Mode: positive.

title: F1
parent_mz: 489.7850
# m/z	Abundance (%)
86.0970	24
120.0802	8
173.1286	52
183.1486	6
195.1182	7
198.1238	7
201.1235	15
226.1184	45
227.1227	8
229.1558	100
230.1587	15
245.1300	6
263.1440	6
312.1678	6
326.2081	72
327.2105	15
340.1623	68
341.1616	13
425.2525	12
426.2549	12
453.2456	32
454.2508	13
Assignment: Fragments with one fitting formula: 120.0802 C8H10N+, 86.0970 C5H12N+. It comes off at 168 s.

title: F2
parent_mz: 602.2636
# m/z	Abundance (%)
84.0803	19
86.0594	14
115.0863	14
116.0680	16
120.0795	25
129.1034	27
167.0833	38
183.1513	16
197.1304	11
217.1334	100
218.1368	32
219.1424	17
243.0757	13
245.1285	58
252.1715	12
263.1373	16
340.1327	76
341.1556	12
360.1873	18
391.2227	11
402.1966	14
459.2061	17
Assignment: Ion C29H40N5O7S+, likely [M+H]+ of C29H39N5O7S; structure open. This scan alone may not settle the call. Confidence 0.90. It comes off at 192 s.
Structure candidates for C29H39N5O7S [M+H]+, most likely first: CSCCC(NC(=O)C1CCC(=O)N1)C(=O)N1CCCC1C(=O)NC(Cc1ccccc1)C(=O)N1CCCC1C(=O)O (in silico): 0.18; none of these: 0.82

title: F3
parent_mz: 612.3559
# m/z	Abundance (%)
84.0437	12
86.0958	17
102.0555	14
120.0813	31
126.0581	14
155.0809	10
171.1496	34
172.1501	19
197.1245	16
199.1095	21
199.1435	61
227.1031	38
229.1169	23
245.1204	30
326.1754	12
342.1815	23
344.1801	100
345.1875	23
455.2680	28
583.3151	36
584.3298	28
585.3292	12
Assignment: Fragments with one fitting formula: 120.0813 C8H10N+, 102.0555 C4H8NO2+, 86.0958 C5H12N+. It comes off at 198 s.

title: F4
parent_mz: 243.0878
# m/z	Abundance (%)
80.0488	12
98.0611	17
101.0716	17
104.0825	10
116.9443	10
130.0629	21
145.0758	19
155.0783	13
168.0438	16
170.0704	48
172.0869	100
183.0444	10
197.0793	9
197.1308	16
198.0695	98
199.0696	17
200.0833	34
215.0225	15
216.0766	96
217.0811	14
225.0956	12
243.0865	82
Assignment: Fragments: 216.0766 C11H10N3O2+, 200.0833 C11H10N3O+, 172.0869 C10H10N3+, 145.0758 C9H9N2+. Likely lumichrome, Cc1cc2nc3[nH]c(=O)[nH]c(=O)c3nc2cc1C (C12H10N4O2, [M+H]+). It comes off at 179 s.

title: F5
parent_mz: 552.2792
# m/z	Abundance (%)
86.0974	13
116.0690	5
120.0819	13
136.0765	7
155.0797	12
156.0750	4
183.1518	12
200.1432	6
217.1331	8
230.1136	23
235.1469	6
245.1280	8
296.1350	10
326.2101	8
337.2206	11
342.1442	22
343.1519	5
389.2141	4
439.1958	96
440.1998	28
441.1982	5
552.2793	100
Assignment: Tentatively CCC(C)C(NC(=O)C1CCCN1C(=O)C(Cc1ccccc1)NC(=O)C1CCCN1C(=O)CN)C(=O)O or a related isomer (C27H39N5O6, [M+Na]+). Confidence 0.51. It comes off at 171 s.
Structure candidates for C27H39N5O6 [M+Na]+, most likely first: CCC(C)C(NC(=O)C1CCCN1C(=O)C(Cc1ccccc1)NC(=O)C1CCCN1C(=O)CN)C(=O)O: 0.11; CC(C)CC(NC(=O)C1CCCN1C(=O)C(Cc1ccccc1)NC(=O)C1CCCN1C(=O)CN)C(=O)O: 0.05; none of these: 0.84

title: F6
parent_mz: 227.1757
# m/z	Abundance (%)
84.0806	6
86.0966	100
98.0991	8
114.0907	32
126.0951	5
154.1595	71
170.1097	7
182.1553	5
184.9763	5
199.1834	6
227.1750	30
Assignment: Ion formula C12H23N2O2+; adduct and structure open. This scan alone may not settle the call. Confidence 0.97. It comes off at 191 s.

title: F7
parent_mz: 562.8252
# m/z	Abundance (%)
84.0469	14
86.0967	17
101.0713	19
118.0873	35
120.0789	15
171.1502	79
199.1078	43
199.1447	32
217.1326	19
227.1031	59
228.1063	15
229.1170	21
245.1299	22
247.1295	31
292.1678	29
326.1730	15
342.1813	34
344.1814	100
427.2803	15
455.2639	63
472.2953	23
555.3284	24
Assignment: Fragments with one fitting formula: 171.1502 C9H19N2O+, 118.0873 C5H12NO2+, 101.0713 C4H9N2O+. It comes off at 184 s.

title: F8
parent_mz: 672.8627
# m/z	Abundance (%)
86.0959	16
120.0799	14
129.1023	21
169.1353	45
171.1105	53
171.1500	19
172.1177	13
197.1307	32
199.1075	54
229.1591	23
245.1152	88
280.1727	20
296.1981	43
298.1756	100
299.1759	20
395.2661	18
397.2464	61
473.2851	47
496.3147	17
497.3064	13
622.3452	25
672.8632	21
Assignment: Fragments with one fitting formula: 171.1500 C9H19N2O+, 86.0959 C5H12N+. It comes off at 192 s.

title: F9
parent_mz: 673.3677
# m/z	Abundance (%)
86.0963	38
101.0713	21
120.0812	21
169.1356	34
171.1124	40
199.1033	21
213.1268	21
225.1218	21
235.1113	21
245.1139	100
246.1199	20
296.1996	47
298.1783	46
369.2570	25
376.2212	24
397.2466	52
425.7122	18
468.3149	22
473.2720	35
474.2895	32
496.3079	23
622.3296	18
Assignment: Fragments with one fitting formula: 120.0812 C8H10N+, 101.0713 C4H9N2O+, 86.0963 C5H12N+. It comes off at 192 s.

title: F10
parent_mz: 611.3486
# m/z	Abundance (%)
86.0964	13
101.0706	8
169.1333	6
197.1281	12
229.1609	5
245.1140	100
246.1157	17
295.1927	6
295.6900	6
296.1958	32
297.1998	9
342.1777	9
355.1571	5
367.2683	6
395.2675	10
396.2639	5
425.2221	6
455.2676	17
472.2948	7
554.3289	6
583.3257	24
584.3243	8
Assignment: Fragments with one fitting formula: 101.0706 C4H9N2O+, 86.0964 C5H12N+. It comes off at 193 s.

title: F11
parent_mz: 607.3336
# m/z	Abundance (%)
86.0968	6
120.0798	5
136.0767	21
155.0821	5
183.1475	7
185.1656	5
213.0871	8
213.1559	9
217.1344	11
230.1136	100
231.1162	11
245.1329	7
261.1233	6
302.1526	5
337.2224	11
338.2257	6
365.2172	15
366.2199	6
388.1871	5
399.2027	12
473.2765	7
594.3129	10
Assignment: Fragments with one fitting formula: 136.0767 C8H10NO+, 86.0968 C5H12N+. It comes off at 185 s.

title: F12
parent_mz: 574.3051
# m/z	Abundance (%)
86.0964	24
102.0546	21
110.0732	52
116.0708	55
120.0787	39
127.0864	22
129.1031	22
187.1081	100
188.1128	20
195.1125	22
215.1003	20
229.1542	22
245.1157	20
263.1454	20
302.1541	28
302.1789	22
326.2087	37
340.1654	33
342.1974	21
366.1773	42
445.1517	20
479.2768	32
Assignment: Ion formula probably C25H44N5O10+. This spectrum alone may not be enough to confirm it. Confidence 0.61. It comes off at 180 s.

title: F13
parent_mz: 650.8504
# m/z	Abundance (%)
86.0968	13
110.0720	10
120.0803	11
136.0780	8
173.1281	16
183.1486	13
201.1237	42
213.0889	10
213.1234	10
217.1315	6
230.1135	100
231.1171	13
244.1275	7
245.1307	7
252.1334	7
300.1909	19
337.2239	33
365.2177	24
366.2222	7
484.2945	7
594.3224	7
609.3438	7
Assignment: Fragments with one fitting formula: 120.0803 C8H10N+, 86.0968 C5H12N+. It comes off at 188 s.

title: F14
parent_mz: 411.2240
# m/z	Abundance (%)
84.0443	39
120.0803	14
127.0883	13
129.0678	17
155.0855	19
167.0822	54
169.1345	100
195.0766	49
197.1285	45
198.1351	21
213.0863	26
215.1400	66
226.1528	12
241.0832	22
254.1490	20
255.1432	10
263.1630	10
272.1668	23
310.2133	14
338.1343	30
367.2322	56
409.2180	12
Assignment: Ion formula probably C19H31N4O6+. This scan alone may not settle the call. Confidence 0.77. It comes off at 176 s.

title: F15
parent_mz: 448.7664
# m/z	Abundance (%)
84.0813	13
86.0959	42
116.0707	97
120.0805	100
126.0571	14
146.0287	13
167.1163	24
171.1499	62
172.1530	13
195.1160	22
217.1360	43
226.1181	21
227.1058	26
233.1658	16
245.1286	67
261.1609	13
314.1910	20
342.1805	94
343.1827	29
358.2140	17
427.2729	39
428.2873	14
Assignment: Fragments with one fitting formula: 171.1499 C9H19N2O+, 120.0805 C8H10N+, 116.0707 C5H10NO2+. It comes off at 178 s.

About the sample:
Source given for the study: multiple bacteria species
MS platform: maXis
Strain: Bacteroides sp. 1_1_6
Time: 72 h anaerobic incubation
Extract: methanol
Method: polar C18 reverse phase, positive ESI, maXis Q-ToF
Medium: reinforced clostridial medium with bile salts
Material: bacterial culture
Study: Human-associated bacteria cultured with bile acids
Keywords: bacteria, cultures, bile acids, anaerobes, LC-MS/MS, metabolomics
